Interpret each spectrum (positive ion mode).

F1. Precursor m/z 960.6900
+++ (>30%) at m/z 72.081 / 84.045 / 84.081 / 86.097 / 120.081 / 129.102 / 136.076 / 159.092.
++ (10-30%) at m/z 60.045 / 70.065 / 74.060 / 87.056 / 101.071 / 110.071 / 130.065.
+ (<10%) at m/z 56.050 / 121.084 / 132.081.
Small ions: 159.092 C10H11N2+, 136.076 C8H10NO+, 132.081 C9H10N+, 130.065 C9H8N+, 129.102 C6H13N2O+, 120.081 C8H10N+, 110.071 C5H8N3+, 101.071 C4H9N2O+, 87.056 C3H7N2O+, 86.097 C5H12N+, 84.081 C5H10N+, 84.045 C4H6NO+, 74.060 C3H8NO+, 72.081 C4H10N+, 70.065 C4H8N+, 60.045 C2H6NO+, 56.050 C3H6N+. Formula: undetermined. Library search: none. It comes off at 4.1 min.

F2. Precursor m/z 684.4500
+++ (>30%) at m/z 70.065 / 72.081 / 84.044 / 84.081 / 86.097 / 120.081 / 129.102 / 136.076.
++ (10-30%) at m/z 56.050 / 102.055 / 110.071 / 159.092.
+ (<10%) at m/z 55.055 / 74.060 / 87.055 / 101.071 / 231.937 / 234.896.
Small ions: 159.092 C10H11N2+, 136.076 C8H10NO+, 129.102 C6H13N2O+, 120.081 C8H10N+, 110.071 C5H8N3+, 102.055 C4H8NO2+, 101.071 C4H9N2O+, 87.055 C3H7N2O+, 86.097 C5H12N+, 84.081 C5H10N+, 84.044 C4H6NO+, 74.060 C3H8NO+, 72.081 C4H10N+, 70.065 C4H8N+, 56.050 C3H6N+, 55.055 C4H7+. Formula: undetermined. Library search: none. It comes off at 4.4 min.

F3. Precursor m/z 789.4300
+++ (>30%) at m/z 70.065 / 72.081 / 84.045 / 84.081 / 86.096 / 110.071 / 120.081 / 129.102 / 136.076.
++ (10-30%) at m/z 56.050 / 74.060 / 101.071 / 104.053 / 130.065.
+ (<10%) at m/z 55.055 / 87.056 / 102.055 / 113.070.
Small ions: 130.065 C9H8N+, 129.102 C6H13N2O+, 120.081 C8H10N+, 110.071 C5H8N3+, 102.055 C4H8NO2+, 101.071 C4H9N2O+, 87.056 C3H7N2O+, 86.096 C5H12N+, 84.081 C5H10N+, 84.045 C4H6NO+, 74.060 C3H8NO+, 72.081 C4H10N+, 70.065 C4H8N+, 56.050 C3H6N+, 55.055 C4H7+. Formula: undetermined. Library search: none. It comes off at 3.9 min.

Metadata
Source: Mus musculus
MS platform: Q Exactive
Preparation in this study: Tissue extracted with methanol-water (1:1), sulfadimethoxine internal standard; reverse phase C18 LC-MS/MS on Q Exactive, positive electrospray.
Sample: method: reverse phase C18, positive ESI, Q Exactive; material: ileum; extract: methanol-water (1:1)
Dataset: ABX 3D Mouse Plates 1-16
Keywords: 3DMouse
